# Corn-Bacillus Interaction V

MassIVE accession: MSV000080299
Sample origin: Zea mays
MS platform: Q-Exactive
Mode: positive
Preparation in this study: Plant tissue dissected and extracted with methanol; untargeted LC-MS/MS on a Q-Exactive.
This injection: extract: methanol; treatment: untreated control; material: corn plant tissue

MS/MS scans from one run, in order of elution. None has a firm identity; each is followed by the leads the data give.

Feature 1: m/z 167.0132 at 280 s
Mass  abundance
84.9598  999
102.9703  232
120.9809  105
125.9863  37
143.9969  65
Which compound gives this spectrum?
Likely inorganic or metal-containing ion. (p = 0.80)

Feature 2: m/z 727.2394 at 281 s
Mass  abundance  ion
81.0708  80  C6H9+
95.0866  102  C7H11+
119.0508  103
147.0442  999  C9H7O2+
148.0495  121
167.0704  134  C9H11O3+
181.0522  95
245.0808  999  C14H13O4+
246.0846  190
339.1289  97  C13H23O10+
367.1188  144  C21H19O6+
399.1451  221  C22H23O7+
563.2004  71
599.5043  384
Which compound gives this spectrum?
Ion C40H39O13+, likely [M+H]+ of C40H38O13; structure open. (p = 0.73).
Possible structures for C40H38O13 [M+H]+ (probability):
  COc1cc(C2OC(c3cc(OC)c(O)c(OC)c3)C(COC(=O)C=Cc3ccc(O)cc3)C2COC(=O)C=Cc2ccc(O)cc2)cc(C=O)c1O, p=0.10
  other, p=0.90

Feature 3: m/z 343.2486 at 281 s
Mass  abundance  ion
81.0707  192  C6H9+
93.0710  156
95.0168  160
95.0855  298  C7H11+
99.0805  689  C6H11O+
109.1023  204
149.1338  129
151.1118  522  C10H15O+
155.1084  214
195.1381  334  C12H19O2+
275.1995  262  C18H27O2+ loss of CH8O3
293.2109  999  C18H29O3+ loss of CH6O2
294.2193  217  C18H30O3+•
313.1065  397
Best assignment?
A weak lead: FA 18:2;O3 methyl ester, C19H34O5, [M+H]+. (p = 0.50)

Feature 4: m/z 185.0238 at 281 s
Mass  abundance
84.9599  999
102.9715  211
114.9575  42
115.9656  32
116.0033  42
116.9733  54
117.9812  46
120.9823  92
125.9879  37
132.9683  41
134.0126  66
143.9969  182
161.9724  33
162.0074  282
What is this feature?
Reads as calcium adduct ion (CaC5H9N2O3+). (p = 0.93)

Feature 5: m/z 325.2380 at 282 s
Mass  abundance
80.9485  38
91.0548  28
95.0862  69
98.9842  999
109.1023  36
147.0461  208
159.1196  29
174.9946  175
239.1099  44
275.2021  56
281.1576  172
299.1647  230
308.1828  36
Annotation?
The ion is C19H33O4+. A better scan would help confirm this. Some main peaks are unassigned, so the spectrum may be mixed.

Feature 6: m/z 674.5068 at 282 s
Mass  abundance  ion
89.0605  39
99.0817  61
101.0969  22
115.0755  123  C6H11O2+
117.0911  999  C6H13O2+
118.0958  76
175.1331  408  C9H19O3+
176.1385  25
233.1748  150  C12H25O4+
291.2202  42
447.3473  121
Annotation?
Likely PPG (11), CC(O)COC(C)COC(C)COC(C)COC(C)COC(C)COC(C)COC(C)COC(C)COC(C)COC(C)CO (C33H68O12, [M+NH4]+). (p = 0.70).
Possible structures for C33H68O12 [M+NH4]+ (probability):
  PPG (11), CC(O)COC(C)COC(C)COC(C)COC(C)COC(C)COC(C)COC(C)COC(C)COC(C)COC(C)CO, p=0.70
  other, p=0.30

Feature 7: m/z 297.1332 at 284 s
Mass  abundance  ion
83.0492  25
84.9598  24
105.0710  20
129.0564  21
133.0649  999  C9H9O+
134.0681  116
176.9384  28
204.9341  25
232.9281  154
250.9387  102
Identity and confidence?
Ion C15H21O6+, likely [M+H]+ of C15H20O6; structure open. (p = 0.87)

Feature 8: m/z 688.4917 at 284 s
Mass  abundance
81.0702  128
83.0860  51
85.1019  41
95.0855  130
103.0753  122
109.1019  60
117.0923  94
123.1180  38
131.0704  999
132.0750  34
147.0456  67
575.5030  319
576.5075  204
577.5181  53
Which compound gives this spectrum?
Small ions: 131.0704 C6H11O3+, 109.1019 C8H13+, 103.0753 C5H11O2+, 95.0855 C7H11+, 83.0860 C6H11+, 81.0702 C6H9+.

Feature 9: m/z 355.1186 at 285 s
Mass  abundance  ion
90.9767  84
91.0552  31
107.0491  72  C7H7O+
119.0492  104  C8H7O+
147.0441  999  C9H7O2+
148.0475  121
211.0754  46  C14H11O2+
219.0831  24
220.9344  67
233.0994  25
251.1112  26
271.0959  69  C16H15O4+ loss of C4H4O2
288.9211  32
355.1234  25
Which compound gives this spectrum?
Ion C20H19O6+, likely [M+H]+ of C20H18O6; structure open. (p = 0.86)

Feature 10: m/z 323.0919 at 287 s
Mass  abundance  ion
219.0840  180
235.0793  277
247.0751  368  C17H11O2+ loss of C2H4O3
248.0826  112  C17H12O2+•
262.0655  86
263.0733  178
264.0774  322  C17H12O3+•
265.0884  170
277.0855  469  C18H13O3+ loss of CH2O2
278.0936  132  C18H14O3+•
279.1013  205  C18H15O3+ loss of CO2
291.0693  127
295.1004  106
323.0913  999  C19H15O5+ precursor
What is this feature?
Ion C19H15O5+, likely [M+H]+ of C19H14O5; structure open. A better scan would help confirm this. (p = 0.89)

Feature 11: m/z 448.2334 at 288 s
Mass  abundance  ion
107.0866  25
119.0857  183  C9H11+
120.0890  77
129.0558  25
133.0649  999  C9H9O+
134.0685  115
147.0660  35
151.0756  88  C9H11O2+
155.0723  60
279.1235  97  C15H19O5+
297.1384  87
What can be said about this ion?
Ion C24H34NO7+, likely [M+NH4]+ of C24H30O7; structure open. (p = 0.77)

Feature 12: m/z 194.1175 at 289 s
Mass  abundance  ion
89.0606  17
95.0500  22  C6H7O+ loss of C5H9NO
107.0491  46  C7H7O+ loss of C4H9NO
111.9699  20
113.9638  266
131.9744  135
135.0441  525  C8H7O2+ loss of C3H9N
136.0474  50
149.9639  16
150.0551  124  C8H8NO2+ loss of C3H8
161.0619  18
166.0521  16
178.0499  208
194.1176  999  C11H16NO2+ precursor
What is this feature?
Ion C11H16NO2+, likely [M+H]+ of C11H15NO2; structure open. (p = 0.73)

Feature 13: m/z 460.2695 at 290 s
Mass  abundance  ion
107.0855  52  C8H11+
119.0856  999  C9H11+
120.0889  109
129.0546  25
135.0805  242  C9H11O+
136.0838  26
147.0652  20
281.1379  26
415.2118  38
What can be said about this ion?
Ion C26H38NO6+, likely [M+NH4]+ of C26H34O6; structure open. A better scan would help confirm this. (p = 0.73)

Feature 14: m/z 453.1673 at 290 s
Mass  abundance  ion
109.1021  5  C8H13+
413.2711  5
453.1674  999  C24H30KO6+ precursor
What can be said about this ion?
Ion formula probably C24H30KO6+. A better scan would help confirm this. (p = 0.72)

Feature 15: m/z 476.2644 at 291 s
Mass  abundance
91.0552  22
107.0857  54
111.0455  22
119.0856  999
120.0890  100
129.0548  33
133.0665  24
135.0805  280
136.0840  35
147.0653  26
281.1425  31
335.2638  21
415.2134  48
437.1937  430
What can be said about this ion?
Small ions: 135.0805 C9H11O+, 119.0856 C9H11+, 107.0857 C8H11+.

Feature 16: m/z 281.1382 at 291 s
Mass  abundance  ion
81.0709  93  C6H9+
82.9454  36
83.0499  72  C5H7O+
85.0293  150  C4H5O2+
95.0865  51  C7H11+
107.0855  527  C8H11+
108.0896  43
109.1024  97
111.0454  109
119.0869  100
129.0561  102
135.0806  999  C9H11O+
136.0857  109
147.0669  98
Best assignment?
The ion is C15H21O5+. A better scan would help confirm this. (p = 0.97).
Possible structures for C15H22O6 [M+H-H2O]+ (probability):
  Cc1ccc(C2OC(CO)C(O)C(C(O)CO)O2)cc1C, p=0.09
  Cc1ccc(C2OCC(O)C(C(O)C(O)CO)O2)cc1C, p=0.05
  other, p=0.86

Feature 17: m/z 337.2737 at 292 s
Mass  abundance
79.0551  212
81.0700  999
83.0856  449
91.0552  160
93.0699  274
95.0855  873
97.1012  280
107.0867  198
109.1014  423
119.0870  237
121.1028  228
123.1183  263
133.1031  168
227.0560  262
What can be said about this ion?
Small ions: 109.1014 C8H13+, 97.1012 C7H13+, 95.0855 C7H11+, 93.0699 C7H9+, 83.0856 C6H11+, 81.0700 C6H9+. Formula candidates: C21H37O3+ (47% of fragment height).

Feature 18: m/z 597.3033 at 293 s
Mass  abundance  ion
79.0552  50  C6H7+
81.0709  231  C6H9+
83.0857  71  C6H11+
93.0710  62
95.0856  218  C7H11+
97.1023  59
107.0869  48
109.1013  104  C8H13+
119.0871  46
121.1028  48
123.1184  58
135.1186  49
337.2735  999  C21H37O3+
338.2772  281
Which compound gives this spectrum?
A weak lead: LPI 18:2, C27H49O12P, [M+H]+. A better scan would help confirm this. (p = 0.55)

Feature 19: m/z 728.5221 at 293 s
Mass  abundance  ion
79.0546  111  C6H7+
81.0701  530  C6H9+
93.0699  153  C7H9+
95.0856  431  C7H11+
109.1025  201
121.1012  108  C9H13+
123.1169  112  C9H15+
147.0441  840  C9H7O2+
148.0475  263
169.0262  147  C4H10O5P+
371.1112  115
599.5042  999  C39H67O4+
600.5077  521
601.5173  463  C39H69O4+
Best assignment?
Ion formula probably C40H75NO8P+. (p = 0.79)

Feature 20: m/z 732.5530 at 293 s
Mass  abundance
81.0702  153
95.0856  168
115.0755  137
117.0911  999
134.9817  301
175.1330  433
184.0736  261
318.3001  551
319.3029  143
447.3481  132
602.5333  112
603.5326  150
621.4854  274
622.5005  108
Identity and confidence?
Formula candidates: C40H79NO8P+ (79% of fragment height). If right, neutral C40H78NO8P, [M+H]+. Assuming C40H79NO8P+: fragments: 621.4854 C34H70O7P+, 603.5326 C39H71O4+, 318.3001 C18H40NO3+, 184.0736 C5H15NO4P+, 175.1330 C9H19O3+, 117.0911 C6H13O2+, 115.0755 C6H11O2+, 95.0856 C7H11+, 81.0702 C6H9+.

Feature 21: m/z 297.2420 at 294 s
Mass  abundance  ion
79.0544  155  C6H7+
81.0701  438  C6H9+
83.0857  129  C6H11+
93.0700  227  C7H9+
95.0856  488  C7H11+
107.0856  135  C8H11+
109.1013  245  C8H13+
121.1012  322  C9H13+
123.1169  150  C9H15+
139.1119  176  C9H15O+
261.2210  223  C18H29O+ loss of 2 H2O
279.2316  575  C18H31O2+ loss of H2O
280.2368  166
280.2629  999
Best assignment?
The ion is C18H33O3+. (p = 1.00)

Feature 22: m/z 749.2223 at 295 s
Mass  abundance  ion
147.0441  531  C9H7O2+
161.0620  163
184.0498  258  C10H9NaO2+•
185.0570  130  C10H10NaO2+
191.0703  98  C11H11O3+
215.0680  999  C11H12NaO3+
216.0747  122
230.0554  167  C11H11NaO4+•
365.0999  95  C19H18NaO6+
371.1127  296  C20H19O7+
378.1077  156  C20H19NaO6+•
393.0947  556  C20H18NaO7+
394.0978  137
749.2227  191  C40H38NaO13+ precursor
Annotation?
Ion C40H38NaO13+, likely [M+Na]+ of C40H38O13; structure open. (p = 0.81)

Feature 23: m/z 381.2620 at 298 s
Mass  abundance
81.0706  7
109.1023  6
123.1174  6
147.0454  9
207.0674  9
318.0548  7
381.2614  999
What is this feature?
Ion formula probably C20H38NaO5+. Another ion of the same compound would help confirm this.

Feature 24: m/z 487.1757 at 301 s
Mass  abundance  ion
137.0598  955  C8H9O2+
147.0441  276  C9H7O2+
161.0599  518  C10H9O2+
199.0753  215  C13H11O2+
231.0812  164  C17H11O+
259.0750  221  C18H11O2+
260.0827  177  C18H12O2+•
291.1013  820  C19H15O3+
292.1056  243
323.1270  247  C20H19O4+
401.1683  195
419.1777  999
437.1883  154
442.1933  203
Which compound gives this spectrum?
Ion C29H27O7+, likely [M+H]+ of C29H26O7; structure open. A better scan would help confirm this. (p = 0.82)

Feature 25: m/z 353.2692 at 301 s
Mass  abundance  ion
81.0701  773  C6H9+
93.0699  387  C7H9+
95.0856  723  C7H11+
107.0856  305  C8H11+
109.1012  457  C8H13+
121.1013  418  C9H13+
123.1168  300  C9H15+
135.1168  381  C10H15+
149.1345  335
173.1325  251  C13H17+
230.1401  299
243.2104  329  C18H27+
261.2211  999  C18H29O+ loss of C3H8O3
262.2243  247
What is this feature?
A weak lead: MG 18:3, C21H36O4, [M+H]+. (p = 0.56)

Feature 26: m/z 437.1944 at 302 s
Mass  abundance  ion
81.0707  12  C6H9+
95.0865  18  C7H11+
261.7979  12
303.1229  39  C17H19O5+
369.2001  13
371.0910  13
371.1637  195
429.9081  11
437.1937  999  C24H30NaO6+ precursor
What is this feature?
Tentatively Eplerenone, COC(=O)C1CC2=CC(=O)CCC2(C)C23OC2CC2(C)C(CCC24CCC(=O)O4)C13 (C24H30O6, [M+Na]+). (p = 0.68).
Possible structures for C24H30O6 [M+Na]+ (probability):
  Eplerenone, COC(=O)C1CC2=CC(=O)CCC2(C)C23OC2CC2(C)C(CCC24CCC(=O)O4)C13, p=0.68
  other, p=0.32

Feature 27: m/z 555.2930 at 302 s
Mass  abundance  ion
81.0708  110  C6H9+
83.0864  45  C6H11+
85.1019  110  C6H13+
87.0448  96  C4H7O2+
89.0604  87  C4H9O2+
95.0865  160  C7H11+
98.9843  239  H4O4P+
103.0397  99  C4H7O3+
109.1022  45  C8H13+
140.0690  65
155.0105  999  C3H8O5P+
177.0569  137
313.2730  670  C19H37O3+
314.2809  148
Annotation?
Likely the lipid LPI 16:0 (C25H49O12P, [M+H-H2O]+). (p = 0.79)

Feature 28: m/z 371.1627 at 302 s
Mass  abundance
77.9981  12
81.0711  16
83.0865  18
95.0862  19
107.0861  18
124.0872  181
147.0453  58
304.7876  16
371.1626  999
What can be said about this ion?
Small ions: 107.0861 C8H11+, 95.0862 C7H11+. Formula candidates: C20H24ClN4O+ (73% of fragment height).

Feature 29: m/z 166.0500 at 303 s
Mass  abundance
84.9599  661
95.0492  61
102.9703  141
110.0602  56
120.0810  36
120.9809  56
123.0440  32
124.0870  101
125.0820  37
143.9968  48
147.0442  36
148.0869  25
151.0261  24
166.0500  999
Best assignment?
Reads as calcium adduct ion (CaC2H12N3O3+). (p = 0.59)
